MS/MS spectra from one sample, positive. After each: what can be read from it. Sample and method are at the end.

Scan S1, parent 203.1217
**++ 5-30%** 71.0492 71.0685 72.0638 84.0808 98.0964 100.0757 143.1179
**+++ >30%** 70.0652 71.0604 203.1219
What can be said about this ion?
[M+H]+ of C8H15N3O3; best candidate, uncertain: 2-Oxo-5-(3,3-dimethylguanidine-1-yl)pentanoic acid, CN(C)C(N)=NCCCC(=O)C(=O)O. Likely class: Carboxylic acids and derivatives. The selected precursor is its M+1 isotope peak. (p = 0.57). Collision energy 30.

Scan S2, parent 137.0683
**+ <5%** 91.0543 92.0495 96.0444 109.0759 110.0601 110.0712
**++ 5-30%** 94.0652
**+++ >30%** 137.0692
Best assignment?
Composition C5H10N2NaO+; not identified further. Another ion of the same compound would help confirm this. Collision energy 30.

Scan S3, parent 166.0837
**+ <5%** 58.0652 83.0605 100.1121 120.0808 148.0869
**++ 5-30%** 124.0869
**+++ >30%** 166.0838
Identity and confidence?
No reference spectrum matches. Formula: undetermined. By mass alone: 124.0869 C6H10N3+, 58.0652 C3H8N+. Collision energy 30.

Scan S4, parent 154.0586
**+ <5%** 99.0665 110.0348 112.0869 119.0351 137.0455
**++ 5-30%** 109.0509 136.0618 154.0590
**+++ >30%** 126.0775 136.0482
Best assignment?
Composition C4H9N3NaO2+; not identified further. A better scan would help confirm this. Collision energy 30.

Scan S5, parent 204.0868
**++ 5-30%** 115.0947 144.1212 168.0656 [C8H10NO3+ (loss of 2 H2O)] 186.0760 [C8H12NO4+ (loss of H2O)]
**+++ >30%** 84.0445 [C4H6NO+] 85.0285 [C4H5O2+] 126.0549 [C6H8NO2+ (loss of C2H6O3)] 138.0550 [C7H8NO2+ (loss of CH6O3)] 144.0655 [C6H10NO3+ (loss of C2H4O2)] 204.0872 [C8H14NO5+ precursor]
Identity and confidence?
[M+H-H2O]+ of C8H15NO6; probably N-acetylglucosamine, CC(=O)NC1C(O)OC(CO)C(O)C1O or a near isomer. Likely class: Organooxygen compounds. (p = 0.75). Collision energy 30.
Structure candidates for C8H15NO6 [M+H-H2O]+, most likely first: N-acetylglucosamine, CC(=O)NC1C(O)OC(CO)C(O)C1O (44%); N-Acetyl-D-Mannosamine, CC(=O)NC(C=O)C(O)C(O)C(O)CO (5%); none of these (51%)

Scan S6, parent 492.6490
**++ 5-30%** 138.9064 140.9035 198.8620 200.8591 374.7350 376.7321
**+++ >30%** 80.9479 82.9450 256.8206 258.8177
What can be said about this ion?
Reads as inorganic or metal-containing ion. (p = 0.80). Collision energy 30.

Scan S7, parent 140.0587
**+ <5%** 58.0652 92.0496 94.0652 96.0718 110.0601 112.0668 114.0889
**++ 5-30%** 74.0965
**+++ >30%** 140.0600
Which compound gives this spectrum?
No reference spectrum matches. Formula: undetermined. By mass alone: 110.0601 C6H8NO+, 94.0652 C6H8N+, 92.0496 C6H6N+, 58.0652 C3H8N+. Collision energy 30.

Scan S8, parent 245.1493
**+ <5%** 68.0494 [C4H6N+]
**++ 5-30%** 86.0601 [C4H8NO+] 114.0660 130.0499 [C5H8NO3+] 226.8543
**+++ >30%** 86.0965 [C5H12N+] 132.0655 [C5H10NO3+] 245.1491 [C11H21N2O4+ precursor]
What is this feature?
Tentatively CC(C)CC(N)C(=O)N1CC(O)CC1C(=O)O or a related isomer (C11H20N2O4, [M+H]+). Likely class: Carboxylic acids and derivatives. (p = 0.70). Collision energy 30.
Structure candidates for C11H20N2O4 [M+H]+, most likely first: CC(C)CC(N)C(=O)N1CC(O)CC1C(=O)O (70%); isoleucyl-hydroxyproline, CCC(C)C(N)C(=O)N1CC(O)CC1C(=O)O (13%); none of these (17%)

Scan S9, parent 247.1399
**+ <5%** 142.0863 187.1076
**++ 5-30%** 70.0652 [C4H8N+] 115.0633 116.0706 175.1189 [C6H15N4O2+ (loss of C3H4O2)] 188.0916 [C8H14NO4+ (loss of CH5N3)]
**+++ >30%** 114.0662 [C4H8N3O+] 115.0695 247.1398 [C9H19N4O4+ precursor]
Which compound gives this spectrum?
Ion C9H19N4O4+, likely [M+H]+ of C9H18N4O4; structure open. (p = 0.80). Collision energy 30.

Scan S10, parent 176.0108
**+ <5%** 58.0651
**++ 5-30%** 88.0757 114.0912
**+++ >30%** 132.0210 [C6H7KN+ (loss of CO2)] 176.0108 [C7H7KNO2+ precursor]
What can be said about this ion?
Ion C7H7KNO2+, likely [M+K]+ of C7H7NO2; structure open. Likely class: Pyridines and derivatives. Another ion of the same compound would help confirm this. (p = 0.80). Collision energy 30.

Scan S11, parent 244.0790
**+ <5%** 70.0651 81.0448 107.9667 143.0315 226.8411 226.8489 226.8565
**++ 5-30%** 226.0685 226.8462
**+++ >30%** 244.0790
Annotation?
Ion C8H15NNaO6+, likely [M+Na]+ of C8H15NO6; structure open. Collision energy 30.

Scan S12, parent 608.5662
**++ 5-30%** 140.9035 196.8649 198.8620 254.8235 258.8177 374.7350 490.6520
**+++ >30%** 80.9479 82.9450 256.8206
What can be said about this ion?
Reads as inorganic or metal-containing ion. (p = 0.80). Collision energy 30.

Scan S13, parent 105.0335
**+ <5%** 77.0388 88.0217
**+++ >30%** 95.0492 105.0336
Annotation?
Tentative composition C7H5O+. Collision energy 30.

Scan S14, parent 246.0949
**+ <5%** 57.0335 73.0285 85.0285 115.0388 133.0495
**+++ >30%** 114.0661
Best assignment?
Composition C8H17NNaO6+; not identified further. Another ion of the same compound would help confirm this. Collision energy 30.

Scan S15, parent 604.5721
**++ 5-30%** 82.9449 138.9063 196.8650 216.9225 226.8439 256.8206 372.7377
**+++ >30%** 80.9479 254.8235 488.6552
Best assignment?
Reads as inorganic or metal-containing ion. (p = 0.80). Collision energy 30.

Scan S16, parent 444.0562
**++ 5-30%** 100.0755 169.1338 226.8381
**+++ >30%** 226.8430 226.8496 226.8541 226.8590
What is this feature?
Reads as inorganic or metal-containing ion. (p = 0.80). Collision energy 30.

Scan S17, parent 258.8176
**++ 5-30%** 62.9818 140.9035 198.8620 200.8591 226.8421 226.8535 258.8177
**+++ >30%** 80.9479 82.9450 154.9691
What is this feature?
Reads as inorganic or metal-containing ion. (p = 0.80). Collision energy 30.

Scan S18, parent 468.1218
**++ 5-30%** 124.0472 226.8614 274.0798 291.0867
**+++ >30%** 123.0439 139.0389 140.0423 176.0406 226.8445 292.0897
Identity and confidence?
Composition C21H23O12+; not identified further. The selected precursor is its M+1 isotope peak. Collision energy 30.

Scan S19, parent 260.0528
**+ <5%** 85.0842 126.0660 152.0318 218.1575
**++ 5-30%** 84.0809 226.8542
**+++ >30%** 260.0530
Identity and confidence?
Composition C8H15KNO6+; not identified further. Another ion of the same compound would help confirm this. Collision energy 30.

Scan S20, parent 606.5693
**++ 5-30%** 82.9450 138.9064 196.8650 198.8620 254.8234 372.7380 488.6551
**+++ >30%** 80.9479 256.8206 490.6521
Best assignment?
Reads as inorganic or metal-containing ion. (p = 0.80). Collision energy 30.

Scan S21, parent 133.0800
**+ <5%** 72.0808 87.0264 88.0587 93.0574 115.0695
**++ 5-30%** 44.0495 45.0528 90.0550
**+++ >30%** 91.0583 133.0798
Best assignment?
Composition C4H10N3O2+; not identified further. The selected precursor is its M+1 isotope peak. Collision energy 30.

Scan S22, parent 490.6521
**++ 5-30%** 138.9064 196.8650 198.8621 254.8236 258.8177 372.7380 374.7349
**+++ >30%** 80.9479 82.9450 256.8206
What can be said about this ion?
Reads as inorganic or metal-containing ion. (p = 0.80). Collision energy 30.

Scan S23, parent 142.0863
**+ <5%** 70.0652 [C4H8N+ (loss of C3H4O2)] 95.0604 96.0579 114.0661 114.0914 [C6H12NO+ (loss of CO)]
**++ 5-30%** 68.0495 [C4H6N+ (loss of C3H6O2)] 96.0638 96.0808 [C6H10N+ (loss of CH2O2)] 97.0761
**+++ >30%** 142.0862 [C7H12NO2+ precursor]
Which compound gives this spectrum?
Ion C7H12NO2+, likely [M+H]+ of C7H11NO2; structure open. (p = 0.80). Collision energy 30.

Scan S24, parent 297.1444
**+ <5%** 94.0652 100.0755 110.0601 160.0969 226.8395 226.8555
**++ 5-30%** 297.1437 [C14H21N2O5+ precursor]
**+++ >30%** 138.0550 [C7H8NO2+]
Annotation?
Ion C14H21N2O5+, likely [M+H]+ of C14H20N2O5; structure open. (p = 0.74). Collision energy 30.

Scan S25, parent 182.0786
**+ <5%** 58.0652 [C3H8N+] 84.0808 [C5H10N+ (loss of C2H3NaO3)] 138.0890 [C6H13NNaO+ (loss of CO2)] 154.0726 154.0863 164.0703
**++ 5-30%** 98.0965 [C6H12N+ (loss of CHNaO3)] 110.0576 [C4H9NNaO+ (loss of C3H4O2)] 120.0784 [C6H11NNa+ (loss of CH2O3)]
**+++ >30%** 182.0788 [C7H13NNaO3+ precursor]
Annotation?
Tentative composition C7H13NNaO3+. (p = 0.76). Collision energy 30.

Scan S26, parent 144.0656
**+++ >30%** 58.0652 [C3H8N+ (loss of C3H2O3)] 84.0808 98.0964
What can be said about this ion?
Tentative composition C6H10NO3+. May be an in-source fragment. (p = 0.54). Collision energy 30.

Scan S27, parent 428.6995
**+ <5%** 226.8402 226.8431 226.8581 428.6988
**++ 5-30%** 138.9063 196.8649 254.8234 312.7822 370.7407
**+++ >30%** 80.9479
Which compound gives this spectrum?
Reads as inorganic or metal-containing ion. (p = 0.80). Collision energy 30.

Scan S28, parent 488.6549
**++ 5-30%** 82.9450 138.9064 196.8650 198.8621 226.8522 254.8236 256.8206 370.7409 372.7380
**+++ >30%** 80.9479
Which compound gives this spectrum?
Reads as inorganic or metal-containing ion. (p = 0.80). Collision energy 30.

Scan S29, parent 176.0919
**+ <5%** 58.0652 [C3H8N+] 114.0913 [C6H12NO+ (loss of CH2O3)] 134.0188
**++ 5-30%** 88.0758 [C4H10NO+ (loss of C3H4O3)] 132.0210
**+++ >30%** 176.0917 [C7H14NO4+ precursor]
Best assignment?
Composition C7H14NO4+; not identified further. A better scan would help confirm this. (p = 0.95). Collision energy 30.

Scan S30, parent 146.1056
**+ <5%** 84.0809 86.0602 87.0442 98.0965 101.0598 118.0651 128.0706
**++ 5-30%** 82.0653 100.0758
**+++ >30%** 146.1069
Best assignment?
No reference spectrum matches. Formula: undetermined. By mass alone: 101.0598 C5H9O2+, 100.0758 C5H10NO+, 98.0965 C6H12N+, 87.0442 C4H7O2+, 86.0602 C4H8NO+, 84.0809 C5H10N+. Often a marker: 84.0809 (lysine or pipecolate immonium); isomers are possible. Collision energy 30.

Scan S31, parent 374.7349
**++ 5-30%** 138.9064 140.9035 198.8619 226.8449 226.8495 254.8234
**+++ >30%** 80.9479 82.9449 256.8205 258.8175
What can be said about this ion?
Reads as inorganic or metal-containing ion. (p = 0.80). Collision energy 30.

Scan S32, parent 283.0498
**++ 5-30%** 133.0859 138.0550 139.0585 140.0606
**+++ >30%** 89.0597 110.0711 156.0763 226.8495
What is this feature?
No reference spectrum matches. Formula: undetermined. By mass alone: 156.0763 C6H10N3O2+, 138.0550 C7H8NO2+, 133.0859 C6H13O3+, 110.0711 C5H8N3+, 89.0597 C4H9O2+. Often a marker: 133.0859 (polyethylene glycol unit), 110.0711 (histidine immonium), 89.0597 (polyethylene glycol unit); isomers are possible. Collision energy 30.

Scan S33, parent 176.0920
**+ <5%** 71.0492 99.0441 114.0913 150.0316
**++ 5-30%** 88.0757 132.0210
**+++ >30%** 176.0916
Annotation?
Ion C7H14NO4+, likely [M+H]+ of C7H13NO4; structure open. Collision energy 30.

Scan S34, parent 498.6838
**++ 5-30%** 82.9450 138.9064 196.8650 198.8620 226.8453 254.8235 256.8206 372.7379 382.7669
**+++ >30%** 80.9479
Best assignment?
Reads as inorganic or metal-containing ion. (p = 0.80). Collision energy 30.
